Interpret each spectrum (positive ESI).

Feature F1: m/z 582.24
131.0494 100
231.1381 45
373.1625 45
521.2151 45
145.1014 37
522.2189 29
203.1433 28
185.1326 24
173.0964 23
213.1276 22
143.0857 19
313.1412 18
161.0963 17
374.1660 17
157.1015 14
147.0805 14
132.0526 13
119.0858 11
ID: C30H38NaO10+; most likely C30H38O10 as [M+Na]+. No structure assigned. Likely class: Prenol lipids. The selected precursor is its M+1 isotope peak. Confidence 0.85. It comes off at 338 s.

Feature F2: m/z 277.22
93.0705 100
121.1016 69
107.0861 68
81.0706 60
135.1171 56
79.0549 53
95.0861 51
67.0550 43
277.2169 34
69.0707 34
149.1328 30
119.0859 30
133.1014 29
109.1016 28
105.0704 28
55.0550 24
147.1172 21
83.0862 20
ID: Fragments with one fitting formula: 69.0707 C5H9+, 67.0550 C5H7+, 55.0550 C4H7+. It comes off at 338 s.

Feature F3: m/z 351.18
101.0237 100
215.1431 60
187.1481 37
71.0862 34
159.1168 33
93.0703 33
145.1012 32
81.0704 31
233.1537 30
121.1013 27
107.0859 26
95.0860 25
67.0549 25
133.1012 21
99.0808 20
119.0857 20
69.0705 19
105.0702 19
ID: Fragments with one fitting formula: 119.0857 C9H11+, 107.0859 C8H11+, 105.0702 C8H9+, 101.0237 C4H5O3+, 95.0860 C7H11+, 93.0703 C7H9+, 81.0704 C6H9+, 71.0862 C5H11+, 69.0705 C5H9+, 67.0549 C5H7+. It comes off at 332 s.

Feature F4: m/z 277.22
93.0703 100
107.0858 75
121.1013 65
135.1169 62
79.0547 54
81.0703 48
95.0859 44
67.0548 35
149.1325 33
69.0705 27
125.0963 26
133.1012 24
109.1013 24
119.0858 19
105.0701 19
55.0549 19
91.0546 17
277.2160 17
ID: Fragments with one fitting formula: 69.0705 C5H9+, 67.0548 C5H7+, 55.0549 C4H7+. It comes off at 334 s.

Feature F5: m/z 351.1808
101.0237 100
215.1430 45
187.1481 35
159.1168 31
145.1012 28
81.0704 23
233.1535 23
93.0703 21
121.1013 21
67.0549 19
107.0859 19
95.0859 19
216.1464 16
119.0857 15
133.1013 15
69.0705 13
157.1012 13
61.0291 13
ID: Fragments with one fitting formula: 157.1012 C12H13+, 119.0857 C9H11+, 107.0859 C8H11+, 101.0237 C4H5O3+, 95.0859 C7H11+, 93.0703 C7H9+, 81.0704 C6H9+, 69.0705 C5H9+, 67.0549 C5H7+, 61.0291 C2H5O2+. It comes off at 333 s.

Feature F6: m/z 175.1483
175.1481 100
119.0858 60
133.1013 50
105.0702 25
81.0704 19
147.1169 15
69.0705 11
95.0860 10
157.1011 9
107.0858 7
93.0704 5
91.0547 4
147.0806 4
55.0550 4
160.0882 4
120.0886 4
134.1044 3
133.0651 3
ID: Fragments with one fitting formula: 119.0858 C9H11+, 107.0858 C8H11+, 105.0702 C8H9+, 95.0860 C7H11+, 93.0704 C7H9+, 91.0547 C7H7+, 81.0704 C6H9+, 69.0705 C5H9+, 55.0550 C4H7+. It comes off at 333 s.

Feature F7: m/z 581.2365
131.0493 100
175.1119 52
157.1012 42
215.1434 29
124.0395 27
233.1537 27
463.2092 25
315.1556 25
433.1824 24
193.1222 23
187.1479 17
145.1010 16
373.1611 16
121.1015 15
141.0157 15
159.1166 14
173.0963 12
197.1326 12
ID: Fragments with one fitting formula: 157.1012 C12H13+. It comes off at 332 s.

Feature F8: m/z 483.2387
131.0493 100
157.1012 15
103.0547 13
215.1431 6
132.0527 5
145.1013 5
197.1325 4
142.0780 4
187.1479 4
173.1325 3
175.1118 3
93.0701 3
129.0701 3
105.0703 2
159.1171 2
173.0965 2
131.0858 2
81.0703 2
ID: Fragments with one fitting formula: 157.1012 C12H13+, 103.0547 C8H7+. It comes off at 332 s.

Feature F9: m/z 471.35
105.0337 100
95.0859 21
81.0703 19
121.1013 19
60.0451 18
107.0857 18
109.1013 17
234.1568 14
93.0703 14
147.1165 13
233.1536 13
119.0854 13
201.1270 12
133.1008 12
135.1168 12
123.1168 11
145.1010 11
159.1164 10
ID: Fragments with one fitting formula: 123.1168 C9H15+, 119.0854 C9H11+, 109.1013 C8H13+, 107.0857 C8H11+, 95.0859 C7H11+, 93.0703 C7H9+, 81.0703 C6H9+, 60.0451 C2H6NO+. It comes off at 335 s.

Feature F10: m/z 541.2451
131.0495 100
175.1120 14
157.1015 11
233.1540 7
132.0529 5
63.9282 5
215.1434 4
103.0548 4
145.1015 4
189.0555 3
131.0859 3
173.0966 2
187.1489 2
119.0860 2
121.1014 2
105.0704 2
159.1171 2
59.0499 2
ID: Fragments with one fitting formula: 157.1015 C12H13+. It comes off at 331 s.

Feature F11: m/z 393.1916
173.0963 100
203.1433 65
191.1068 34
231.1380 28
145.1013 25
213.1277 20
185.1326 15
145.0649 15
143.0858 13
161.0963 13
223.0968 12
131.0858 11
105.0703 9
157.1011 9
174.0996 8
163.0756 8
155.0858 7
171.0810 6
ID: Fragments with one fitting formula: 157.1011 C12H13+, 155.0858 C12H11+, 143.0858 C11H11+, 131.0858 C10H11+, 105.0703 C8H9+. It comes off at 338 s.

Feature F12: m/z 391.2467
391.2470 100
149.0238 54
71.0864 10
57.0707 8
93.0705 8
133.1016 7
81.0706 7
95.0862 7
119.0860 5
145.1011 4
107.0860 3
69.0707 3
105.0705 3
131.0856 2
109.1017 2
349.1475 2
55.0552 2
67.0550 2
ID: Fragments with one fitting formula: 119.0860 C9H11+, 107.0860 C8H11+, 95.0862 C7H11+, 93.0705 C7H9+, 81.0706 C6H9+, 71.0864 C5H11+, 57.0707 C4H9+. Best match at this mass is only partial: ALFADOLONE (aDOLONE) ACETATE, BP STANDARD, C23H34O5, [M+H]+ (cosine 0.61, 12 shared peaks). It comes off at 330 s.

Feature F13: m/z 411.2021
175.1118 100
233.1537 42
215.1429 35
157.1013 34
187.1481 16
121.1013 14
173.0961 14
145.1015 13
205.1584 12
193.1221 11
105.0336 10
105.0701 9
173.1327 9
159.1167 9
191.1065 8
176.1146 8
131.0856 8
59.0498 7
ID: Fragments with one fitting formula: 173.1327 C13H17+, 157.1013 C12H13+, 131.0856 C10H11+, 105.0701 C8H9+, 59.0498 C3H7O+. It comes off at 331 s.

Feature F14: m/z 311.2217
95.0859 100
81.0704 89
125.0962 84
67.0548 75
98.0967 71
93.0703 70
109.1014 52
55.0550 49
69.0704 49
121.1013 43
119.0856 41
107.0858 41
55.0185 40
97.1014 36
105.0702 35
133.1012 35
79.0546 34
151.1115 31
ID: Fragments with one fitting formula: 119.0856 C9H11+, 109.1014 C8H13+, 107.0858 C8H11+, 105.0702 C8H9+, 98.0967 C6H12N+, 97.1014 C7H13+, 95.0859 C7H11+, 93.0703 C7H9+, 81.0704 C6H9+, 79.0546 C6H7+, 69.0704 C5H9+, 67.0548 C5H7+, 55.0550 C4H7+, 55.0185 C3H3O+. It comes off at 333 s.

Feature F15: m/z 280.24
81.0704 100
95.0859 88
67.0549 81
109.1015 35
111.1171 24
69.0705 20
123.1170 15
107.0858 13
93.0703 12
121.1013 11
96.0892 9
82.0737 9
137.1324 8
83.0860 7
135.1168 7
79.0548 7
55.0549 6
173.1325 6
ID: Fragments with one fitting formula: 137.1324 C10H17+, 123.1170 C9H15+, 111.1171 C8H15+, 109.1015 C8H13+, 107.0858 C8H11+, 95.0859 C7H11+, 93.0703 C7H9+, 83.0860 C6H11+, 81.0704 C6H9+, 79.0548 C6H7+, 69.0705 C5H9+, 67.0549 C5H7+, 55.0549 C4H7+. It comes off at 337 s.

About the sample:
Species: Euphorbiaceae
Mass spectrometer: Q-Exactive Plus
Preparation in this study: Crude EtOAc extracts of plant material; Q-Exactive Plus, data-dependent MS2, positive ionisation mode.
Method: Q-Exactive Plus, ddMS2, positive mode
Material: plant crude extract
Extract: ethyl acetate
Setting: New Caledonia
Data set: New Caledonian Euphorbiaceae part1
Keywords: euphorbiaceae, new-caledonia
